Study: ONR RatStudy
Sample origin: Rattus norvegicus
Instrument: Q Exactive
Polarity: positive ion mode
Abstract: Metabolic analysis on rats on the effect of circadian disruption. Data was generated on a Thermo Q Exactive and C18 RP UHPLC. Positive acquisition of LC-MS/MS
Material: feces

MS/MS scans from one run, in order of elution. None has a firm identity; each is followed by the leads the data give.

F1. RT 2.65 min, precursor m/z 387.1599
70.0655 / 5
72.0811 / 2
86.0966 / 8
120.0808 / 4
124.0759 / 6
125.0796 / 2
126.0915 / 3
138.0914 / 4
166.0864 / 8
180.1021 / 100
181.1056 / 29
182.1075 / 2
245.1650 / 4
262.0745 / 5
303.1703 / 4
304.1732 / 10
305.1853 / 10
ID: Low-mass fragments fit 86.0966 C5H12N+, 70.0655 C4H8N+.

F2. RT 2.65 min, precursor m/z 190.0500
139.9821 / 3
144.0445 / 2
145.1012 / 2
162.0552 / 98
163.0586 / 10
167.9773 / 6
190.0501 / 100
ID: [M+H]+ of C10H7NO3, probably Kynurenic acid, O=C(O)c1cc(=O)c2ccccc2[nH]1. (p = 0.76).
Chance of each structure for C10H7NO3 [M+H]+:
  0.76 Kynurenic acid, O=C(O)c1cc(=O)c2ccccc2[nH]1
  0.24 none of these
Peaks:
  162.0552: C9H8NO2+ (loss of CO)
  190.0501: C10H8NO3+ precursor

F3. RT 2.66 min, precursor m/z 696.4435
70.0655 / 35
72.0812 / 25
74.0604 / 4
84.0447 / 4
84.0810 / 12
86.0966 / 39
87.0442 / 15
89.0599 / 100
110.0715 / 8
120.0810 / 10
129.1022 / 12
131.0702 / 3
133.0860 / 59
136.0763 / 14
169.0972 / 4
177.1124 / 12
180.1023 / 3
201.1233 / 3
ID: Tentative composition C30H66NO16+. (p = 0.67).
Peaks:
  87.0442: C4H7O2+
  89.0599: C4H9O2+
  133.0860: C6H13O3+
  177.1124: C8H17O4+

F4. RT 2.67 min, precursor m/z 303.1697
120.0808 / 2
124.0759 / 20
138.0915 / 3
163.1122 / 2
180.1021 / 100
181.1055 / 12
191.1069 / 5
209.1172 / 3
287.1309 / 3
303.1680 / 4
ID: Tentative composition C17H23N2O3+. (p = 0.53).
Peaks:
  124.0759: C7H10NO+
  180.1021: C10H14NO2+
  191.1069: C12H15O2+
  303.1680: C17H23N2O3+ precursor

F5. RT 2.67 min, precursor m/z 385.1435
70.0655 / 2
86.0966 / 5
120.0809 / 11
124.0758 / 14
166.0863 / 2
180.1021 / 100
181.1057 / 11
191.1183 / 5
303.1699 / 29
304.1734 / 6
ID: Low-mass fragments fit 120.0809 C8H10N+. Ranked ion formulas (unconfirmed): C17H25N2O6S+ (92% of fragment height).

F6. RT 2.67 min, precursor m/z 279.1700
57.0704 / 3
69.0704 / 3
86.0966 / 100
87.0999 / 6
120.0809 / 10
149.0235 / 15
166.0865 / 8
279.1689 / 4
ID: Tentatively H-Leu-Phe-OH, CC(C)CC(N)C(=O)NC(Cc1ccccc1)C(=O)O or a related isomer (C15H22N2O3, [M+H]+). (p = 0.51).
Chance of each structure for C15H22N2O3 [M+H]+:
  0.51 H-Leu-Phe-OH, CC(C)CC(N)C(=O)NC(Cc1ccccc1)C(=O)O
  0.06 H-Ile-Phe, CCC(C)C(N)C(=O)NC(Cc1ccccc1)C(=O)O
  0.43 none of these
Peaks:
  86.0966: C5H12N+
  120.0809: C8H10N+
  149.0235: C8H5O3+
  166.0865: C9H12NO2+
  279.1689: C15H23N2O3+ precursor

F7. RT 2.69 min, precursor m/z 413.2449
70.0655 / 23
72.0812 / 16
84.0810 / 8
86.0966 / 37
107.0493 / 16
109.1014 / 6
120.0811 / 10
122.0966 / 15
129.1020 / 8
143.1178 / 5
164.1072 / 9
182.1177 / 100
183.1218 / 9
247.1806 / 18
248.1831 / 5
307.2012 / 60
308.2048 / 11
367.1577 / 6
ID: Tentative composition C24H33N2O4+. This scan alone may not settle the call. (p = 0.73).
Peaks:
  70.0655: C4H8N+
  72.0812: C4H10N+
  84.0810: C5H10N+
  86.0966: C5H12N+
  107.0493: C7H7O+
  109.1014: C8H13+
  120.0811: C8H10N+
  122.0966: C8H12N+
  129.1020: C6H13N2O+
  143.1178: C7H15N2O+
  164.1072: C10H14NO+
  182.1177: C10H16NO2+
  247.1806: C15H23N2O+
  307.2012: C17H27N2O3+

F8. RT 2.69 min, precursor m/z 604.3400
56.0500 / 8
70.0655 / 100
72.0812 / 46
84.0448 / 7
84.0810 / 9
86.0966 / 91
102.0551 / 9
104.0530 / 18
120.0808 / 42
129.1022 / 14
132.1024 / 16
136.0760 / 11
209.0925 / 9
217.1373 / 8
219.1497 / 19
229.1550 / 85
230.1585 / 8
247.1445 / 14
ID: Low-mass fragments fit 120.0808 C8H10N+, 102.0551 C4H8NO2+, 86.0966 C5H12N+, 84.0810 C5H10N+, 84.0448 C4H6NO+, 72.0812 C4H10N+, 70.0655 C4H8N+, 56.0500 C3H6N+. Commonly read as 120.0808 (phenylalanine immonium), 86.0966 (leucine or isoleucine immonium), 70.0655 (proline immonium), though other structures fit.

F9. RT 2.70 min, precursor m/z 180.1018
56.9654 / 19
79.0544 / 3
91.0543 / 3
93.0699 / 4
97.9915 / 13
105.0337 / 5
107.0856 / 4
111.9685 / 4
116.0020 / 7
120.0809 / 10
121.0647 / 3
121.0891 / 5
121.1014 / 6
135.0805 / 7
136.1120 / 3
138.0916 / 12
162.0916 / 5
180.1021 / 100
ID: Ion formula C10H14NO2+; adduct and structure open. (p = 0.99).
Peaks:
  79.0544: C6H7+
  91.0543: C7H7+ (loss of C3H7NO2)
  93.0699: C7H9+ (loss of C3H5NO2)
  105.0337: C7H5O+ (loss of C3H9NO)
  107.0856: C8H11+ (loss of C2H3NO2)
  120.0809: C8H10N+ (loss of C2H4O2)
  121.0647: C8H9O+ (loss of C2H5NO)
  121.0891: C8H11N+•
  121.1014: C9H13+ (loss of CHNO2)
  135.0805: C9H11O+ (loss of CH3NO)
  136.1120: C9H14N+ (loss of CO2)
  138.0916: C8H12NO+ (loss of C2H2O)
  162.0916: C10H12NO+ (loss of H2O)
  180.1021: C10H14NO2+ precursor

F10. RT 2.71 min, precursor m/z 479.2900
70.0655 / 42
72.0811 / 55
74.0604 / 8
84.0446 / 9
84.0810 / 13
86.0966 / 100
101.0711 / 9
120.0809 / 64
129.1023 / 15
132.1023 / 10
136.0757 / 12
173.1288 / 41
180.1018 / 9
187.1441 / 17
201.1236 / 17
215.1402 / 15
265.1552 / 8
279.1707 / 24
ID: Tentative composition C24H39N4O6+. This scan alone may not settle the call. (p = 0.65).
Peaks:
  70.0655: C4H8N+
  72.0811: C4H10N+
  74.0604: C3H8NO+
  84.0446: C4H6NO+
  84.0810: C5H10N+
  86.0966: C5H12N+
  101.0711: C4H9N2O+
  120.0809: C8H10N+
  129.1023: C6H13N2O+
  132.1023: C6H14NO2+
  136.0757: C8H10NO+
  173.1288: C8H17N2O2+
  180.1018: C10H14NO2+
  187.1441: C9H19N2O2+
  201.1236: C9H17N2O3+
  215.1402: C10H19N2O3+
  265.1552: C14H21N2O3+
  279.1707: C15H23N2O3+

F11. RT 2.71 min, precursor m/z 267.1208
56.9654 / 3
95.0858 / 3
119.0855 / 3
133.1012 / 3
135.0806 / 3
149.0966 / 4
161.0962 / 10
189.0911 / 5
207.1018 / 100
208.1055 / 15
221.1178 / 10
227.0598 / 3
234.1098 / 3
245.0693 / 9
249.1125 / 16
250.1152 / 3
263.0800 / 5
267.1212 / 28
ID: Tentative composition C12H20NaO5+. This scan alone may not settle the call. (p = 0.79).
Peaks:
  149.0966: C10H13O+
  161.0962: C11H13O+
  189.0911: C12H13O2+ (loss of H7NaO3)
  207.1018: C12H15O3+ (loss of H5NaO2)
  267.1212: C12H20NaO5+ precursor

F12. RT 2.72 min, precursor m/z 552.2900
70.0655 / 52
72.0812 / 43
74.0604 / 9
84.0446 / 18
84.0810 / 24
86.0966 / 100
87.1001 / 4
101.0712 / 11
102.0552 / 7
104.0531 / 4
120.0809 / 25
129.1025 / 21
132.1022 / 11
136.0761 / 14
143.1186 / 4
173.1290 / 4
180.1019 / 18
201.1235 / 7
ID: Low-mass fragments fit 120.0809 C8H10N+, 102.0552 C4H8NO2+, 101.0712 C4H9N2O+, 86.0966 C5H12N+, 84.0810 C5H10N+, 84.0446 C4H6NO+, 74.0604 C3H8NO+, 72.0812 C4H10N+, 70.0655 C4H8N+. Commonly read as 120.0809 (phenylalanine immonium), 86.0966 (leucine or isoleucine immonium), 84.0810 (lysine or pipecolate immonium), though other structures fit.

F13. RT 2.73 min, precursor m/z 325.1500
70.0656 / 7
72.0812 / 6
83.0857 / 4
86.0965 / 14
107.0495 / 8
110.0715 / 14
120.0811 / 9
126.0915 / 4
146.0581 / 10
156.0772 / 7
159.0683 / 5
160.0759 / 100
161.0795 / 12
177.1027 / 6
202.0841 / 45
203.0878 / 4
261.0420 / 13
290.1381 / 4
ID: Low-mass fragments fit 120.0811 C8H10N+, 86.0965 C5H12N+, 72.0812 C4H10N+, 70.0656 C4H8N+.

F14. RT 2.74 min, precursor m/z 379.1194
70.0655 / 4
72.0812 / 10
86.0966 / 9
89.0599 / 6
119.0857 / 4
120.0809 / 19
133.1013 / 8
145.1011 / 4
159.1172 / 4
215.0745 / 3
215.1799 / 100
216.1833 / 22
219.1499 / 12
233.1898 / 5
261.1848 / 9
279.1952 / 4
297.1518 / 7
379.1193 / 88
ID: Low-mass fragments fit 133.1013 C10H13+, 120.0809 C8H10N+, 89.0599 C4H9O2+, 86.0966 C5H12N+, 72.0812 C4H10N+. Commonly read as 120.0809 (phenylalanine immonium), though other structures fit.

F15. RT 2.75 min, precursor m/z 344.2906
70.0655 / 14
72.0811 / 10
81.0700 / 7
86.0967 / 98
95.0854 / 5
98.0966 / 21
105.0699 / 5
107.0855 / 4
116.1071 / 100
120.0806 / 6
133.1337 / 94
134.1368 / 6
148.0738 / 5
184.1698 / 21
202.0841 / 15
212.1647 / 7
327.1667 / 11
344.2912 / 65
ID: C18H38N3O3+; most likely C18H37N3O3 as [M+H]+. No structure assigned. (p = 0.90).
Peaks:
  70.0655: C4H8N+
  72.0811: C4H10N+
  81.0700: C6H9+
  86.0967: C5H12N+
  95.0854: C7H11+
  98.0966: C6H12N+
  105.0699: C8H9+
  107.0855: C8H11+
  116.1071: C6H14NO+
  120.0806: C8H10N+
  133.1337: C6H17N2O+
  184.1698: C11H22NO+
  212.1647: C12H22NO2+
  344.2912: C18H38N3O3+ precursor
